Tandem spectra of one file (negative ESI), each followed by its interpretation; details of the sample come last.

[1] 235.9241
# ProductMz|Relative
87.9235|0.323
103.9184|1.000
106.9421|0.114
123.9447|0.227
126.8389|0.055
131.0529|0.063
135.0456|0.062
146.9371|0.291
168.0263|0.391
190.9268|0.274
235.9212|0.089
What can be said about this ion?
Likely inorganic or metal-containing ion. Confidence 0.80. tR 13.9 min. CE 25.

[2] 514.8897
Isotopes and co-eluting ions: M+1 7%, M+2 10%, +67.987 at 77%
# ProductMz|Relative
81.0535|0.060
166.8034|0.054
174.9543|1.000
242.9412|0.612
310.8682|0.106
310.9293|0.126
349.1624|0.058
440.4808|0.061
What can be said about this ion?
Likely inorganic or metal-containing ion. Confidence 0.80. tR 13.9 min. CE 25.

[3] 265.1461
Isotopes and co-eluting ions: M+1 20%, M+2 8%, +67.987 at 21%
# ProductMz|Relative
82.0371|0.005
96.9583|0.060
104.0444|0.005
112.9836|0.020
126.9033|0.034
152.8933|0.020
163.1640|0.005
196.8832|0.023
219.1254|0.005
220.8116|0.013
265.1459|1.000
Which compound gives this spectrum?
Likely inorganic or metal-containing ion. Confidence 0.80. tR 13.8 min. CE 25.

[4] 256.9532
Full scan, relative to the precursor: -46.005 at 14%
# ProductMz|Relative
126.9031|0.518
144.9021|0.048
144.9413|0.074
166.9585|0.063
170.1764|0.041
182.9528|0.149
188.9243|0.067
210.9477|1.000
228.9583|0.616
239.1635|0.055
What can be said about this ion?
Likely inorganic or metal-containing ion. Confidence 0.80. tR 13.9 min. CE 25.

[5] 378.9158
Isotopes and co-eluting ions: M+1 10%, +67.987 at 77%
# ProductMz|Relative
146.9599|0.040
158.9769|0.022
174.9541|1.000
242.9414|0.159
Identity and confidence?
Likely inorganic or metal-containing ion. Confidence 0.80. tR 13.8 min. CE 25.

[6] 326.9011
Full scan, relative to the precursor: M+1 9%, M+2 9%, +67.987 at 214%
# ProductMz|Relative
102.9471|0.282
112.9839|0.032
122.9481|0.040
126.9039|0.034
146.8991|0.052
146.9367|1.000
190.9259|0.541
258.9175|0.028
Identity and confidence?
Likely inorganic or metal-containing ion. Confidence 0.80. tR 13.8 min. CE 25.

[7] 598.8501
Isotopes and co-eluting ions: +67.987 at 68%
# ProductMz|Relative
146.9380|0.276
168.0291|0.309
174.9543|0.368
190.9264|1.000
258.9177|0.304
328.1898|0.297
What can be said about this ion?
Likely inorganic or metal-containing ion. Confidence 0.80. tR 13.8 min. CE 25.

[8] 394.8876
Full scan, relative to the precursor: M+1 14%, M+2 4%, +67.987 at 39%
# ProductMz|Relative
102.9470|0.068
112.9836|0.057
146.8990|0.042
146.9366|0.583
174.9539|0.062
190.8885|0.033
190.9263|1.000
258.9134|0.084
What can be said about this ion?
Likely inorganic or metal-containing ion. Confidence 0.80. tR 13.8 min. CE 25.

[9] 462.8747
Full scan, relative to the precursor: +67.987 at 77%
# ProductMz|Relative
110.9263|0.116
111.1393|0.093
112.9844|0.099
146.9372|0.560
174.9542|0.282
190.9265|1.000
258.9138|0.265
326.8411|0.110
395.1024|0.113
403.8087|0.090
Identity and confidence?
Likely inorganic or metal-containing ion. Confidence 0.80. tR 13.9 min. CE 25.

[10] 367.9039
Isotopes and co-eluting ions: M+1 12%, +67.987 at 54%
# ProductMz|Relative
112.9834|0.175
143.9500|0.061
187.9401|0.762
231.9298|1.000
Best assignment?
Likely inorganic or metal-containing ion. Confidence 0.80. tR 13.8 min. CE 25.

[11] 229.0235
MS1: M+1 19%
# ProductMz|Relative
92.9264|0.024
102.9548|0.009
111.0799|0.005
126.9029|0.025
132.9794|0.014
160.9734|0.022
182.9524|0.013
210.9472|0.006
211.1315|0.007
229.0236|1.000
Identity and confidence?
Likely inorganic or metal-containing ion. Confidence 0.80. tR 13.9 min. CE 25.

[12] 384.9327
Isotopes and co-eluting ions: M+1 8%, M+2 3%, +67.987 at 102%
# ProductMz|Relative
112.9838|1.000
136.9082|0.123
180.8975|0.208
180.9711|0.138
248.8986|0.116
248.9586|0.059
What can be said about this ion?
Likely inorganic or metal-containing ion. Confidence 0.80. tR 13.8 min. CE 25.

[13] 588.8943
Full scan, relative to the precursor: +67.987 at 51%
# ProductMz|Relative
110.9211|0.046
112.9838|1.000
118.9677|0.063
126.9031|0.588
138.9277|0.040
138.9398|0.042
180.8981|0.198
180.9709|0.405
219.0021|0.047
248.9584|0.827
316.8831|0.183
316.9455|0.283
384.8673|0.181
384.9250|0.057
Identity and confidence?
Likely inorganic or metal-containing ion. Confidence 0.80. tR 13.8 min. CE 25.

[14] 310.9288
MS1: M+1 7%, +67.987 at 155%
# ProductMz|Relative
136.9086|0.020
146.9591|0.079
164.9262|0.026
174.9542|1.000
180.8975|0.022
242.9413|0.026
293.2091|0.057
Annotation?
Likely inorganic or metal-containing ion. Confidence 0.80. tR 13.8 min. CE 25.

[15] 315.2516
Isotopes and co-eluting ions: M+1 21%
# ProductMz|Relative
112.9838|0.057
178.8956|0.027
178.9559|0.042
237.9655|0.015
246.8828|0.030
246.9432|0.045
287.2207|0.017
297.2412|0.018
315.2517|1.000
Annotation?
Ion formula probably C18H35O4-. This scan alone may not settle the call. tR 13.8 min. CE 25.

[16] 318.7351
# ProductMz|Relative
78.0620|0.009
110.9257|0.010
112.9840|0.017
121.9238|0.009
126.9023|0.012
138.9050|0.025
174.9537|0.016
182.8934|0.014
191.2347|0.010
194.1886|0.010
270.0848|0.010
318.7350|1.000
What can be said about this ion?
Likely inorganic or metal-containing ion. Confidence 0.80. tR 13.8 min. CE 25.

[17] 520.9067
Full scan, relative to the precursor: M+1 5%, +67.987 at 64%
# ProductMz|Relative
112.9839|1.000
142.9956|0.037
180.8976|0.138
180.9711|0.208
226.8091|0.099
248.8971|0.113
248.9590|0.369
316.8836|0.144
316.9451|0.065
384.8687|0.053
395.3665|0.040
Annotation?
Likely inorganic or metal-containing ion. Confidence 0.80. tR 13.8 min. CE 25.

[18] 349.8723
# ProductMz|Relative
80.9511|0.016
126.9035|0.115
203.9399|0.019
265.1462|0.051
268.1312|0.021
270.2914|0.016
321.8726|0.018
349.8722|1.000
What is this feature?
Likely inorganic or metal-containing ion. This scan alone may not settle the call. Confidence 0.78. tR 13.8 min. CE 25.

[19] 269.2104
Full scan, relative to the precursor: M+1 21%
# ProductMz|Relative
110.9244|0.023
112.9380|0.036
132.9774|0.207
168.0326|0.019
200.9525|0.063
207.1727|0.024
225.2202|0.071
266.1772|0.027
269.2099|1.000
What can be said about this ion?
Ion formula probably C16H29O3-. This scan alone may not settle the call. tR 13.9 min. CE 25.

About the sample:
Source: Mus musculus
Acquired on: Thermo Q Exactive Plus Orbitrap
Study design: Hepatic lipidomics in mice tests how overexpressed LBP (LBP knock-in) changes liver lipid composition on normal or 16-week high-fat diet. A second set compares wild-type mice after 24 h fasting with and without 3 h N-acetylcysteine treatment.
Sample: method: negative mode, reversed phase C18; time: 16 weeks; genotype: LBP overexpression knock-in (LBP KI/KI); material: liver; treatment: normal diet
Project: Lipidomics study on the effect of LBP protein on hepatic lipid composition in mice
